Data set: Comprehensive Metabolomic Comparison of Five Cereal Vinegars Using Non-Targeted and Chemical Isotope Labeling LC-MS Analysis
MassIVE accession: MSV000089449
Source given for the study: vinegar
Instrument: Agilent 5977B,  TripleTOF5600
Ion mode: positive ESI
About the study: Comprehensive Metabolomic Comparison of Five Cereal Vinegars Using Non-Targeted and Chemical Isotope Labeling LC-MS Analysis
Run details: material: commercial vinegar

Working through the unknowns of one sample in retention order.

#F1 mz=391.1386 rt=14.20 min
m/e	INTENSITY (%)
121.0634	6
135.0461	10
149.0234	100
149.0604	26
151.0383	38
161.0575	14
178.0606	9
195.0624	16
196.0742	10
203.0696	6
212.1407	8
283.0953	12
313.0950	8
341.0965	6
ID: Likely formula C20H22O8 ([M+H]+, ion C20H23O8+).
Peak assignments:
m/z 149.0234 C8H5O3+
m/z 149.0604 C9H9O2+
m/z 151.0383 C8H7O3+
m/z 196.0742 C10H12O4+•
m/z 203.0696 C12H11O3+
m/z 283.0953 C17H15O4+

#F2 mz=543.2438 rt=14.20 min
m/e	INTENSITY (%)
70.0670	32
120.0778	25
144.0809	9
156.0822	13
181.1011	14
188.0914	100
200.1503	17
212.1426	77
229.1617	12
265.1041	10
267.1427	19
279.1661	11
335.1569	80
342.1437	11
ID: Low-mass fragments fit 156.0822 C11H10N+, 144.0809 C10H10N+. No formula scored well. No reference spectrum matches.

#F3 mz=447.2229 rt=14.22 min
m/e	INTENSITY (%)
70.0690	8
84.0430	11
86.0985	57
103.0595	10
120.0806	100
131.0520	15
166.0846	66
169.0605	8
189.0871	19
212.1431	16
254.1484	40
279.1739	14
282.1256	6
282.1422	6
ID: Tentative composition C22H31N4O6+.
Peak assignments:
m/z 120.0806 C8H10N+
m/z 169.0605 C7H9N2O3+
m/z 189.0871 C7H13N2O4+
m/z 212.1431 C15H18N+
m/z 282.1256 C16H16N3O2+

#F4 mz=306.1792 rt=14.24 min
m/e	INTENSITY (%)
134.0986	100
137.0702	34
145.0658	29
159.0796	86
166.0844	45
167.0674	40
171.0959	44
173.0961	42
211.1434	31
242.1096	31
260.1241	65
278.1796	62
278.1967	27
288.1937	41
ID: No formula scored well. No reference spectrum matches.

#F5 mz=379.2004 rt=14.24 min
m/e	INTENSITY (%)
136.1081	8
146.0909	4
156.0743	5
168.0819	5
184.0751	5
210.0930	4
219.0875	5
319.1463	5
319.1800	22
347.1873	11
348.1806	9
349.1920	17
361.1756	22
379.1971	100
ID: Precursor loses CH2O to 349.1920, C2H4O2 to 319.1800. No formula scored well. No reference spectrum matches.

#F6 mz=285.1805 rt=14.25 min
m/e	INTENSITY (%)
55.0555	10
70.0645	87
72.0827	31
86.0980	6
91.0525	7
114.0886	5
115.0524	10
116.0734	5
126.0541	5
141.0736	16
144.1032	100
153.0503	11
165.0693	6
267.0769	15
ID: Low-mass fragments fit 144.1032 C7H14NO2+, 70.0645 C4H8N+, 55.0555 C4H7+. No formula scored well. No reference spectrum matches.

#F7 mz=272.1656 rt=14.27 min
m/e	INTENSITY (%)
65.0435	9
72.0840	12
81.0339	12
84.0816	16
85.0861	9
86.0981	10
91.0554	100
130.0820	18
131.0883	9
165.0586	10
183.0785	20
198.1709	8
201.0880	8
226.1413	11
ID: Low-mass fragments fit 91.0554 C7H7+, 84.0816 C5H10N+. Candidate ion formulas, none certain: C17H22NO2+ (33% of fragment height). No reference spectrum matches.

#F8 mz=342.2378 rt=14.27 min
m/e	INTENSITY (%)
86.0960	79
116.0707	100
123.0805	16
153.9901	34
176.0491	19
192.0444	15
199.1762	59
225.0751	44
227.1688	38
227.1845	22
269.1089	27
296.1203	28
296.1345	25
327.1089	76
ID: Likely formula C17H31N3O4 ([M+H]+, ion C17H32N3O4+).

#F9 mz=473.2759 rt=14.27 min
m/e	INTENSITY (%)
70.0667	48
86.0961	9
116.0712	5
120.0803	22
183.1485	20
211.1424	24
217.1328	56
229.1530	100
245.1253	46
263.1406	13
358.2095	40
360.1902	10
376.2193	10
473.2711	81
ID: Low-mass fragments fit 116.0712 C5H10NO2+, 86.0961 C5H12N+. No formula scored well. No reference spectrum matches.

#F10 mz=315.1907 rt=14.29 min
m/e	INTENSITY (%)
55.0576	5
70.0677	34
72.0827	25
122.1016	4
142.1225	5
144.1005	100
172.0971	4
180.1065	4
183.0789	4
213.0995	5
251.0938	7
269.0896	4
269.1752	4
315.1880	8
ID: Tentative composition C15H27N2O5+.

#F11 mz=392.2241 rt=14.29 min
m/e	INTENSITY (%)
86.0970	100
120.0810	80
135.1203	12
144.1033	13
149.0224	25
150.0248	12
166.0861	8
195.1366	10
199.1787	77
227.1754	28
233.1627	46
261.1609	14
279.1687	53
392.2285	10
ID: Low-mass fragments fit 144.1033 C7H14NO2+, 120.0810 C8H10N+, 86.0970 C5H12N+. No formula scored well. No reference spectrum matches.

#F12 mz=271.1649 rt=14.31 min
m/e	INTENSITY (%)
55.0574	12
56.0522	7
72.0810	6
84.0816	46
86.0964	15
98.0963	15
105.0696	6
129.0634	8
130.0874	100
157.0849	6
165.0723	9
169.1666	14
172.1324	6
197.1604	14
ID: Likely formula C13H22N2O4 ([M+H]+, ion C13H23N2O4+). Likely class: Carboxylic acids and derivatives. This scan alone may not settle the call.
Peak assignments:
m/z 72.0810 C4H10N+
m/z 84.0816 C5H10N+
m/z 86.0964 C5H12N+
m/z 98.0963 C6H12N+
m/z 105.0696 C8H9+
m/z 130.0874 C6H12NO2+

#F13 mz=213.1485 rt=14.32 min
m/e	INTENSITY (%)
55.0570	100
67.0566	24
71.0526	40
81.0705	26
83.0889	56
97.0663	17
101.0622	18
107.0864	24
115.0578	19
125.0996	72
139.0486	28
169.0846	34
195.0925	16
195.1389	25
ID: Tentative composition C12H21O3+. Some main peaks are unassigned, so the spectrum may be mixed.

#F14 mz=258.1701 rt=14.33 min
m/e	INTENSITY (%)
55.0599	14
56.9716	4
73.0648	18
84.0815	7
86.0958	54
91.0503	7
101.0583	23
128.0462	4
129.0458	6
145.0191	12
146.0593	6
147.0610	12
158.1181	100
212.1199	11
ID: Low-mass fragments fit 86.0958 C5H12N+, 84.0815 C5H10N+. Candidate ion formulas, none certain: C13H24NO4+ (46% of fragment height). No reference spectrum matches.

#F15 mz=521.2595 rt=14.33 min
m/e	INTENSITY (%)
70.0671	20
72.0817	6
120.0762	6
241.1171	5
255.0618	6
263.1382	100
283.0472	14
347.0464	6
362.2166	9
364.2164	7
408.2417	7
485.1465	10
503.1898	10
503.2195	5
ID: Tentative composition C23H38N4NaO8+. Another ion of the same compound would help confirm this.
Peak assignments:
m/z 72.0817 C4H10N+
m/z 120.0762 C3H10N3O2+
m/z 241.1171 C9H18N2NaO4+
m/z 408.2417 C22H34NO6+

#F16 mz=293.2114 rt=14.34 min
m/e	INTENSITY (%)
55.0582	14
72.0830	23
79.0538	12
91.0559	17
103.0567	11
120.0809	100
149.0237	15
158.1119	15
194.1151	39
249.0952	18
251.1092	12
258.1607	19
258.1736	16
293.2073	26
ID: Low-mass fragments fit 79.0538 C6H7+. No formula scored well. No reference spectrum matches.

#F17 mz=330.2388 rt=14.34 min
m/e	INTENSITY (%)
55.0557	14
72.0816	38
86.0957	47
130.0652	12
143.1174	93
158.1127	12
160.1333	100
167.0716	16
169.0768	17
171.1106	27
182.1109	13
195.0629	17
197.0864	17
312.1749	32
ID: Tentative composition C16H32N3O4+.
Peak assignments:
m/z 72.0816 C4H10N+
m/z 86.0957 C5H12N+
m/z 130.0652 C9H8N+
m/z 143.1174 C7H15N2O+
m/z 160.1333 C8H18NO2+
m/z 167.0716 C9H11O3+
m/z 169.0768 C11H9N2+
Possible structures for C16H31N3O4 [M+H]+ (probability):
8% CCOC(=O)C(CC(C)C)NC(=O)C(NC(=O)C(C)N)C(C)C (in silico)
6% CCOC(=O)C(NC(=O)C(NC(=O)CN)C(C)CC)C(C)CC (in silico)
86% none of these

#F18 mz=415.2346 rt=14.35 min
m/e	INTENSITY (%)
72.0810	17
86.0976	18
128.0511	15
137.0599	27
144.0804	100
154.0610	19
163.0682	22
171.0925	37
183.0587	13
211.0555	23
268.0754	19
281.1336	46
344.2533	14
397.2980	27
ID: Low-mass fragments fit 154.0610 C6H8N3O2+, 86.0976 C5H12N+, 72.0810 C4H10N+. No formula scored well. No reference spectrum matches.

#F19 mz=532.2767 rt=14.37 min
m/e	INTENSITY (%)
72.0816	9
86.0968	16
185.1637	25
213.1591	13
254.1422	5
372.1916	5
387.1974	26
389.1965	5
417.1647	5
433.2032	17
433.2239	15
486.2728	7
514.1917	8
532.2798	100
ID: Precursor loses CH2O2 to 486.2728. Low-mass fragments fit 86.0968 C5H12N+, 72.0816 C4H10N+. No formula scored well. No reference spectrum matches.

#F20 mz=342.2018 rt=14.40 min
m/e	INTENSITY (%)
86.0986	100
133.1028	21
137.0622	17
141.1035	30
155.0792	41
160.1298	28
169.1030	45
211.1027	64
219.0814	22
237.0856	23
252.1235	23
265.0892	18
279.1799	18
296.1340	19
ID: Low-mass fragments fit 141.1035 C7H13N2O+. No formula scored well. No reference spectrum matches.

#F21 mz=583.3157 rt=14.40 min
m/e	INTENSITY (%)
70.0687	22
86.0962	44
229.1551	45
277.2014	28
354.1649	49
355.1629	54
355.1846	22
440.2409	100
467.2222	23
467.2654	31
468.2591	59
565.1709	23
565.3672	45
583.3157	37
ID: Likely formula C27H43N5O9 ([M+H]+, ion C27H44N5O9+). What was isolated is the M+1 isotope of that ion.

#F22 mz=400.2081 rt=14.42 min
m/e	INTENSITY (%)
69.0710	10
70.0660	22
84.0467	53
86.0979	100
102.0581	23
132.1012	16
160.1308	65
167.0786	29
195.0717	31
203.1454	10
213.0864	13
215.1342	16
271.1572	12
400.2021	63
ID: Low-mass fragments fit 70.0660 C4H8N+, 69.0710 C5H9+. No formula scored well. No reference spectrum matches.

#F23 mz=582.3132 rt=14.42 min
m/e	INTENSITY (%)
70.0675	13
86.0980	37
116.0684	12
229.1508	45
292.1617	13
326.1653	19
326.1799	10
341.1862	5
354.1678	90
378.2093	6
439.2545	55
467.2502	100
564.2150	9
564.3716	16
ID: Likely formula C27H43N5O9 ([M+H]+, ion C27H44N5O9+). Likely class: Polypeptides.
Peak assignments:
m/z 292.1617 C10H22N5O5+
m/z 341.1862 C20H25N2O3+
m/z 354.1678 C16H24N3O6+
m/z 378.2093 C24H28NO3+
m/z 439.2545 C21H35N4O6+
m/z 467.2502 C22H35N4O7+

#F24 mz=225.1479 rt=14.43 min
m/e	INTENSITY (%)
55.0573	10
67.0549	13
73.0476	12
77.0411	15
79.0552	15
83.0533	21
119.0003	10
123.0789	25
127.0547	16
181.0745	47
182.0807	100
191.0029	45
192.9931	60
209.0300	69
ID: Tentative composition C13H21O3+. This spectrum alone may not be enough to confirm it. Some main peaks are unassigned, so the spectrum may be mixed.

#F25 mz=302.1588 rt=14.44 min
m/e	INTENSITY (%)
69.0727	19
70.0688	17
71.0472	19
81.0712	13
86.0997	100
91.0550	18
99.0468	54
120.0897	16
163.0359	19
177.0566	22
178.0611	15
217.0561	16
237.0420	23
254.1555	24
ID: Tentative composition C14H24NO6+. This spectrum alone may not be enough to confirm it. Some main peaks are unassigned, so the spectrum may be mixed.

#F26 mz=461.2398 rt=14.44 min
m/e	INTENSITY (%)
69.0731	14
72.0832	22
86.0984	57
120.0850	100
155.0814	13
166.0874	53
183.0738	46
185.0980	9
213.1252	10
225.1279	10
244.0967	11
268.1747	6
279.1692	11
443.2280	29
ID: Tentative composition C23H33N4O6+.

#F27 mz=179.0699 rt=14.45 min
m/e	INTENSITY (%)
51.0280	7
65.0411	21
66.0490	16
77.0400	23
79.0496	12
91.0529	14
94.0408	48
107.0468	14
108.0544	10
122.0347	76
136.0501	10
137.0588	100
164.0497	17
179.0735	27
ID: Tentative composition C10H11O3+. This spectrum alone may not be enough to confirm it.

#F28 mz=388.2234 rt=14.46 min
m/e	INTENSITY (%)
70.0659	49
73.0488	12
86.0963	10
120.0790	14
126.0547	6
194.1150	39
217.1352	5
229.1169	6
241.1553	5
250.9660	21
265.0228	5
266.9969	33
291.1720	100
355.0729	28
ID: Low-mass fragments fit 86.0963 C5H12N+, 70.0659 C4H8N+. Candidate ion formulas, none certain: C21H30N3O4+ (57% of fragment height). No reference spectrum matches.

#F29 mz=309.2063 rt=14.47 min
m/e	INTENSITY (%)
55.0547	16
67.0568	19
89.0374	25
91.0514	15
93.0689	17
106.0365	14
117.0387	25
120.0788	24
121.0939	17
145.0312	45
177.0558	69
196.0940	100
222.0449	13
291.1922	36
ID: Low-mass fragments fit 55.0547 C4H7+. No formula scored well. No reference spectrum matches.
